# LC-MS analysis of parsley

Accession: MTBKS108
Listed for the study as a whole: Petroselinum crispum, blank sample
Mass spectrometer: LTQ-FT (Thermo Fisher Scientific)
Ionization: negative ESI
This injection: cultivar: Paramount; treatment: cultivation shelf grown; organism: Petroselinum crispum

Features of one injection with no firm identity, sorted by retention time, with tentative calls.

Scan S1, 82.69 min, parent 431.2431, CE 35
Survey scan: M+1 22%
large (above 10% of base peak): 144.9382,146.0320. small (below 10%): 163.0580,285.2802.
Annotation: The ion is C25H35O6-. A better scan would help confirm this. Some main peaks are unassigned, so the spectrum may be mixed.

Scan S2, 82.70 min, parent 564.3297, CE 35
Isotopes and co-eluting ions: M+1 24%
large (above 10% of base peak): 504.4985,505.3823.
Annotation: The ion is C27H51NO9P-. A better scan would help confirm this. Some main peaks are unassigned, so the spectrum may be mixed.

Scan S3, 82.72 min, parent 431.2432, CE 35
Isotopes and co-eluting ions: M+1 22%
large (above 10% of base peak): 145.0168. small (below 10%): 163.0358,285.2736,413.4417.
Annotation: The ion is C25H35O6-. A better scan would help confirm this. Some main peaks are unassigned, so the spectrum may be mixed.

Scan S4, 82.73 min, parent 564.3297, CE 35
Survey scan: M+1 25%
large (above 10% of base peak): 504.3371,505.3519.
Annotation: The ion is C27H51NO9P-. A better scan would help confirm this. Some main peaks are unassigned, so the spectrum may be mixed.

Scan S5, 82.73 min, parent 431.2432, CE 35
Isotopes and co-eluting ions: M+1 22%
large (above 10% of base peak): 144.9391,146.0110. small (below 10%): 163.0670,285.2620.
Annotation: The ion is C25H35O6-. A better scan would help confirm this. Some main peaks are unassigned, so the spectrum may be mixed.

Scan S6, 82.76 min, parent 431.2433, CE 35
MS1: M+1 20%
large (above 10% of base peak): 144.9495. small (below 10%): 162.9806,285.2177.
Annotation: The ion is C25H35O6-. A better scan would help confirm this. Some main peaks are unassigned, so the spectrum may be mixed.

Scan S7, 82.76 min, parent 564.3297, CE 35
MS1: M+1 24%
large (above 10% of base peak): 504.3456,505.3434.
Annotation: The ion is C27H51NO9P-. A better scan would help confirm this. Some main peaks are unassigned, so the spectrum may be mixed.

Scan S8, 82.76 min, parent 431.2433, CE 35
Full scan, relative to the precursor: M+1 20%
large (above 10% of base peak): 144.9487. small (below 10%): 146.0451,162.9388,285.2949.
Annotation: The ion is C25H35O6-. A better scan would help confirm this. Some main peaks are unassigned, so the spectrum may be mixed.

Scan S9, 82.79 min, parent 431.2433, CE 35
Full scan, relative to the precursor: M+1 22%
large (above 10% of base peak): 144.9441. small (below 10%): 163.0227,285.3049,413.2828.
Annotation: The ion is C25H35O6-. A better scan would help confirm this. Some main peaks are unassigned, so the spectrum may be mixed.

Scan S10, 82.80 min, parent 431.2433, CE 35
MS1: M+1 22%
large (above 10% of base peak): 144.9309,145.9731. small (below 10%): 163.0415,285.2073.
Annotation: The ion is C25H35O6-. A better scan would help confirm this. Some main peaks are unassigned, so the spectrum may be mixed.

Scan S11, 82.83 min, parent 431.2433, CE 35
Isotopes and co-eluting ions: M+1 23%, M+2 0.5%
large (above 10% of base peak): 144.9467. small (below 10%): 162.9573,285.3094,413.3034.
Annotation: The ion is C25H35O6-. A better scan would help confirm this. Some main peaks are unassigned, so the spectrum may be mixed.

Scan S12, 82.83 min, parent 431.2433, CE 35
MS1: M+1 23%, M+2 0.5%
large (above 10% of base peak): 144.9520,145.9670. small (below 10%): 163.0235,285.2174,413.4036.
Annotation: The ion is C25H35O6-. A better scan would help confirm this. Some main peaks are unassigned, so the spectrum may be mixed.

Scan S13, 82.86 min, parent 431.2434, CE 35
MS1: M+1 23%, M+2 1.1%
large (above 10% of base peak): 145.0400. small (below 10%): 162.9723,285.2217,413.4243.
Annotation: The ion is C25H35O6-. A better scan would help confirm this. Some main peaks are unassigned, so the spectrum may be mixed.

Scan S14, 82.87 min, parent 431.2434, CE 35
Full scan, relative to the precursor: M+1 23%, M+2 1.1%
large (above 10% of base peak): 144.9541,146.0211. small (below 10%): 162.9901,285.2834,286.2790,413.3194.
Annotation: The ion is C25H35O6-. A better scan would help confirm this. Some main peaks are unassigned, so the spectrum may be mixed.

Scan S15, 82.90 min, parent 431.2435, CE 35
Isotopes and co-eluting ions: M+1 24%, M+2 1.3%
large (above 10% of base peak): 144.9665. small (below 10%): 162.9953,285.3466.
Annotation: The ion is C25H35O6-. A better scan would help confirm this. Some main peaks are unassigned, so the spectrum may be mixed.
